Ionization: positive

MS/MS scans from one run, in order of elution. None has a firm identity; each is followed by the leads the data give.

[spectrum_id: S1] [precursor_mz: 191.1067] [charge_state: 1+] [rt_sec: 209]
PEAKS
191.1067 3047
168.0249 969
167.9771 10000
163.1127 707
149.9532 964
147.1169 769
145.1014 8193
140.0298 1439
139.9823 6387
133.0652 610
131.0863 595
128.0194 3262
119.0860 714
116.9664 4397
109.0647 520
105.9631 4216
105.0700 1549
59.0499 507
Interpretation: Ion formula C12H15O2+; adduct and structure open. This scan alone may not settle the call. Some main peaks are unassigned, so the spectrum may be mixed.

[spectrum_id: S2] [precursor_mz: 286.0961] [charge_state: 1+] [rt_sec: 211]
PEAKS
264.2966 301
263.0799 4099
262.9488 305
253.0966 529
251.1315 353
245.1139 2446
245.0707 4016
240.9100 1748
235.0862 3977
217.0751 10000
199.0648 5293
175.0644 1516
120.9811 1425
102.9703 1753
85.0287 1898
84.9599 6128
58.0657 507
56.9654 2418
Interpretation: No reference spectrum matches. Formula: undetermined. Low-mass fragments fit 85.0287 C4H5O2+, 58.0657 C3H8N+.

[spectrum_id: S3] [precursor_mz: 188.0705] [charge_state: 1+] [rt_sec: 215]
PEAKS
188.0710 10000 (C11H10NO2+ (precursor))
174.0559 534 (C10H8NO2+ (loss of CH2))
165.9819 457
160.0759 7622 (C10H10NO+ (loss of CO))
146.0599 451 (C9H8NO+ (loss of C2H2O))
143.1078 502
139.0752 464
130.0656 649 (C9H8N+ (loss of C2H2O2))
123.9466 380
123.0808 737
118.9995 358
111.0807 662
95.0857 474
88.9527 753
88.0218 558
84.9598 2491
83.0859 1576
55.9350 375
Interpretation: Ion formula C11H10NO2+; adduct and structure open. This scan alone may not settle the call. (p = 0.98)

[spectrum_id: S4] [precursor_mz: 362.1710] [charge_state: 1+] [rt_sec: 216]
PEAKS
362.1714 6089 (C18H24N3O5+ (precursor))
304.7202 544
232.9293 613
226.1192 10000 (C10H16N3O3+ (loss of C8H8O2))
182.0969 515 (C13H12N+ (loss of C5H12N2O5))
150.0444 441
140.0680 485
135.0808 583 (C9H11O+)
119.0494 8853 (C8H7O+)
112.0758 5044 (C6H10NO+)
84.0811 5264 (C5H10N+)
Interpretation: Tentative composition C18H24N3O5+. (p = 0.72).
Candidates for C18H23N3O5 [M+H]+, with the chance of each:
- C=NCCCCC(=O)NC(CC(=O)NCc1ccc(C=O)cc1)C(=O)O: 0.16
- Cc1ccc(C(=O)NC2C=C(C(=O)NCCC(N)=O)CC(O)C2O)cc1: 0.07
- other: 0.77

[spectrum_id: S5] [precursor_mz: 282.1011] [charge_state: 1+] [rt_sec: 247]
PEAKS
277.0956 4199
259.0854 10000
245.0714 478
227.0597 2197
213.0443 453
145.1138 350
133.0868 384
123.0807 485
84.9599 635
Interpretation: Reads as metal adduct ion. (p = 0.72)

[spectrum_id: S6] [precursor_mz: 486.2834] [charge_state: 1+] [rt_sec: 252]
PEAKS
486.2837 10000 (C26H41NNaO6+ (precursor))
468.2741 307 (C26H39NNaO5+ (loss of H2O))
349.8835 294
272.0653 261
237.1261 257 (C15H18NaO+)
230.1334 249
140.0684 6167 (C5H11NNaO2+)
111.0814 235
105.1042 269
90.9769 273
59.9882 227
Interpretation: Tentative composition C26H41NNaO6+. (p = 0.67)

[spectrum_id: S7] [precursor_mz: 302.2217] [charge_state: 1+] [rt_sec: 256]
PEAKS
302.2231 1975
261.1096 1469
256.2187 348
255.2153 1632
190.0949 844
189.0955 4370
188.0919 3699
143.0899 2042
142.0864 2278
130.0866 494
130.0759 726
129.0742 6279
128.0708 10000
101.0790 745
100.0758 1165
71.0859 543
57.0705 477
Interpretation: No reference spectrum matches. Formula: undetermined. Low-mass fragments fit 100.0758 C5H10NO+, 71.0859 C5H11+.

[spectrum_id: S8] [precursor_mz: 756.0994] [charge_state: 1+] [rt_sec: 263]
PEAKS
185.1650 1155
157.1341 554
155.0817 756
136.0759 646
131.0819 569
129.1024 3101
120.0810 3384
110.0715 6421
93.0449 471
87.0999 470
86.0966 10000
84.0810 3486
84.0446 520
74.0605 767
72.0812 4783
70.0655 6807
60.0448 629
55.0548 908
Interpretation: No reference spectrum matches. Formula: undetermined. Low-mass fragments fit 157.1341 C8H17N2O+, 155.0817 C7H11N2O2+, 136.0759 C8H10NO+, 131.0819 C5H11N2O2+, 129.1024 C6H13N2O+, 120.0810 C8H10N+, 110.0715 C5H8N3+, 86.0966 C5H12N+, 84.0810 C5H10N+, 84.0446 C4H6NO+, 74.0605 C3H8NO+, 72.0812 C4H10N+, 70.0655 C4H8N+, 60.0448 C2H6NO+, 55.0548 C4H7+. Possible markers: 120.0810 (phenylalanine immonium), 110.0715 (histidine immonium), 86.0966 (leucine or isoleucine immonium).

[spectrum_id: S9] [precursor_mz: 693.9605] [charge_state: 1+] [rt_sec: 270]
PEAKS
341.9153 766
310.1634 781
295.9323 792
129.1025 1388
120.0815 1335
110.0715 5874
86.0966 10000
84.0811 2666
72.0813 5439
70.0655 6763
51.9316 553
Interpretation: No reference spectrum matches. Formula: undetermined. Low-mass fragments fit 129.1025 C6H13N2O+, 120.0815 C8H10N+, 110.0715 C5H8N3+, 86.0966 C5H12N+, 84.0811 C5H10N+, 72.0813 C4H10N+, 70.0655 C4H8N+. Possible markers: 110.0715 (histidine immonium), 86.0966 (leucine or isoleucine immonium), 84.0811 (lysine or pipecolate immonium).

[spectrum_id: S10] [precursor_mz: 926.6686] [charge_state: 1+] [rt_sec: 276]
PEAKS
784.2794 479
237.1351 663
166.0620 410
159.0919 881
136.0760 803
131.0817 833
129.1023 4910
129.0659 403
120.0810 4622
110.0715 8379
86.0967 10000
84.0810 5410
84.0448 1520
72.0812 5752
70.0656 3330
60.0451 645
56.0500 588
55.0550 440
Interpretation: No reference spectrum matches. Formula: undetermined. Low-mass fragments fit 159.0919 C10H11N2+, 136.0760 C8H10NO+, 131.0817 C5H11N2O2+, 129.1023 C6H13N2O+, 120.0810 C8H10N+, 110.0715 C5H8N3+, 86.0967 C5H12N+, 84.0810 C5H10N+, 84.0448 C4H6NO+, 72.0812 C4H10N+, 70.0656 C4H8N+, 60.0451 C2H6NO+, 56.0500 C3H6N+. Possible markers: 120.0810 (phenylalanine immonium), 110.0715 (histidine immonium), 86.0967 (leucine or isoleucine immonium).

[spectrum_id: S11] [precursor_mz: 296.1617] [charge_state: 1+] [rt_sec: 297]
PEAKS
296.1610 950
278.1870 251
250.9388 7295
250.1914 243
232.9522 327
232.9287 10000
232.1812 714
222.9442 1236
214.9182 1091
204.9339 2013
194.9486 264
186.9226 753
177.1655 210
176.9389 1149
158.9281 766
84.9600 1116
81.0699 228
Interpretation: Reads as inorganic or metal-containing ion. (p = 0.80)

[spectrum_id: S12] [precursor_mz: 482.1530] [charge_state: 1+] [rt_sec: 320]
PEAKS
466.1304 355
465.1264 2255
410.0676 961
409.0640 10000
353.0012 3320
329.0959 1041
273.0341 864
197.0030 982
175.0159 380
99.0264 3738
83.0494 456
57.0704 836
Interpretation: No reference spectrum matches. Formula: undetermined. Losses from the precursor: NH3 to 465.1264. Low-mass fragments fit 57.0704 C4H9+.

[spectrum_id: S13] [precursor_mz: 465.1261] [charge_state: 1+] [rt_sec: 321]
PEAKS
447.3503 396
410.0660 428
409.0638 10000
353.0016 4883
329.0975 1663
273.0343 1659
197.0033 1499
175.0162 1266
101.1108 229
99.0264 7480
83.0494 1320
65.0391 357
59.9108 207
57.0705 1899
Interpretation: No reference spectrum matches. Formula: undetermined. Losses from the precursor: C4H8 to 409.0638. Low-mass fragments fit 83.0494 C5H7O+, 57.0705 C4H9+.

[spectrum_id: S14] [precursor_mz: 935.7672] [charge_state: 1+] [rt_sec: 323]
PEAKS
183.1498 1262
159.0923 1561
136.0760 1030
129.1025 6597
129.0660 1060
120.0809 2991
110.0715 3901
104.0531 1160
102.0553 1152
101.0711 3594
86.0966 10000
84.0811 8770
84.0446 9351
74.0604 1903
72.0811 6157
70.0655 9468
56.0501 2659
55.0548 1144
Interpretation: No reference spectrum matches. Formula: undetermined. Low-mass fragments fit 159.0923 C10H11N2+, 136.0760 C8H10NO+, 129.1025 C6H13N2O+, 129.0660 C5H9N2O2+, 120.0809 C8H10N+, 110.0715 C5H8N3+, 102.0553 C4H8NO2+, 101.0711 C4H9N2O+, 86.0966 C5H12N+, 84.0811 C5H10N+, 84.0446 C4H6NO+, 74.0604 C3H8NO+, 72.0811 C4H10N+, 70.0655 C4H8N+, 56.0501 C3H6N+, 55.0548 C4H7+. Possible markers: 159.0923 (tryptophan immonium), 120.0809 (phenylalanine immonium), 110.0715 (histidine immonium).

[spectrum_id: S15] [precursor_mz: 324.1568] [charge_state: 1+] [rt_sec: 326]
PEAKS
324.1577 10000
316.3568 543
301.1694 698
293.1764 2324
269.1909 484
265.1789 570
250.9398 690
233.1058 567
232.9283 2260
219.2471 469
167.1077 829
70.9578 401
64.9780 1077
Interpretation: Ion formula C18H23NNaO3+; adduct and structure open. This ion alone may not settle the call.
